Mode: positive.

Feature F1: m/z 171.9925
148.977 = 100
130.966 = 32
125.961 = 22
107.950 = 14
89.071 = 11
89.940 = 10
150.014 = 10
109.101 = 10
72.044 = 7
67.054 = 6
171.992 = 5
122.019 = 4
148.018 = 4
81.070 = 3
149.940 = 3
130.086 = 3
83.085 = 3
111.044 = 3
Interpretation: Reads as inorganic or metal-containing ion. (p = 0.80). Retention 0.9 min.

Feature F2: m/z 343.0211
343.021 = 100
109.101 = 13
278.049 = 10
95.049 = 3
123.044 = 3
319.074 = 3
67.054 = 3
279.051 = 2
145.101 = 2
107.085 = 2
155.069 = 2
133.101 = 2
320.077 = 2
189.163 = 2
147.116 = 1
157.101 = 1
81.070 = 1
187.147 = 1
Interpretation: Likely formula C12H14Cl2N2O4 ([M+Na]+, ion C12H14Cl2N2NaO4+). Class: Benzene and substituted derivatives. Another ion of the same compound would help confirm this. (p = 0.79). Retention 0.9 min.
Peak formulas, by exact mass: 67.054 = C5H7+; 81.070 = C6H9+; 95.049 = C6H7O+; 107.085 = C8H11+; 109.101 = C8H13+; 123.044 = C7H7O2+; 133.101 = C10H13+; 145.101 = C11H13+ loss of CHCl2N2NaO4; 155.069 = C8H11O3+ loss of C4H3Cl2N2NaO; 157.101 = C12H13+ loss of HCl2N2NaO4; 343.021 = C12H14Cl2N2NaO4+ (precursor)

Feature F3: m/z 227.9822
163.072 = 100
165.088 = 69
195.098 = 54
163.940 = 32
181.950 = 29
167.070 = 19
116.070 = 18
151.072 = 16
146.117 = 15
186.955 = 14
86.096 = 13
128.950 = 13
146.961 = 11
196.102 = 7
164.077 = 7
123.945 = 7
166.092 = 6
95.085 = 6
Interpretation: Reads as iron adduct ion (FeC6H8N2O4+). (p = 0.71). Retention 0.9 min.

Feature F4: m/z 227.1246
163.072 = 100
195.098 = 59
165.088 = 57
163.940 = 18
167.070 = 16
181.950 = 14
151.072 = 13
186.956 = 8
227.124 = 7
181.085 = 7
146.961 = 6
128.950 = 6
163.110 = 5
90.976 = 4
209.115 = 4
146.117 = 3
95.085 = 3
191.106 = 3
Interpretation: Tentative composition C8H15N6O2+. Another ion of the same compound would help confirm this. (p = 0.67). Retention 1.0 min.
Peak formulas, by exact mass: 163.072 = C6H7N6+ loss of C2H8O2; 165.088 = C6H9N6+ loss of C2H6O2; 195.098 = C7H11N6O+ loss of CH4O; 227.124 = C8H15N6O2+ (precursor)

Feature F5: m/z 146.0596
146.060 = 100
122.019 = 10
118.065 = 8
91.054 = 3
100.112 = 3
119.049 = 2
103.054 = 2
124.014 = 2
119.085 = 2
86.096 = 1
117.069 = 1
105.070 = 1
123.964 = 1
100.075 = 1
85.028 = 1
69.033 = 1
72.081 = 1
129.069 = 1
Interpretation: Tentative composition C9H8NO+. May be an in-source fragment. Retention 1.0 min.

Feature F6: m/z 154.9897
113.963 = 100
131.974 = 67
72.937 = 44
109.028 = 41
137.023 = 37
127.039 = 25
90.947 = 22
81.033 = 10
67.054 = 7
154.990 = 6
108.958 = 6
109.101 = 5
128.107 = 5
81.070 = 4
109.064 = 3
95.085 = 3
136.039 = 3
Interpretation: Reads as iron adduct ion (FeC4H7N2O+). (p = 0.93). Retention 1.0 min.

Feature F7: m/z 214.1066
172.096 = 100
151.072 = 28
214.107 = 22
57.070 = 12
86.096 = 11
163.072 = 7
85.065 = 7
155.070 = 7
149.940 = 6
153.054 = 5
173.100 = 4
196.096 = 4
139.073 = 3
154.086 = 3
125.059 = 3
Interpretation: Likely formula C10H15NO4 ([M+H]+, ion C10H16NO4+). (p = 0.76). Retention 1.0 min.
Peak formulas, by exact mass: 57.070 = C4H9+ loss of C6H7NO4; 85.065 = C5H9O+ loss of C5H7NO3; 86.096 = C5H12N+ loss of C5H4O4; 153.054 = C8H9O3+ loss of C2H7NO; 155.070 = C8H11O3+ loss of C2H5NO; 172.096 = C8H14NO3+ loss of C2H2O; 196.096 = C10H14NO3+ loss of H2O; 214.107 = C10H16NO4+ (precursor)

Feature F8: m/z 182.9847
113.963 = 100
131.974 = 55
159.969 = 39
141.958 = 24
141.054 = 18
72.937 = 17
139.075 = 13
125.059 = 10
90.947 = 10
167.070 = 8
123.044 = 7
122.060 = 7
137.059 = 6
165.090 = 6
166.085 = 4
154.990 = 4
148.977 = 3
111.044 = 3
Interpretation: Reads as inorganic or metal-containing ion. (p = 0.80). Retention 1.0 min.

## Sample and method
Organism or sample type: Alternaria
MS platform: Q Exactive
Material: fungal culture extract
Extract: ethyl acetate
Time: 3 weeks
Method: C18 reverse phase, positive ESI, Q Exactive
Data set: Chemical and Genetic Fungal Diversity
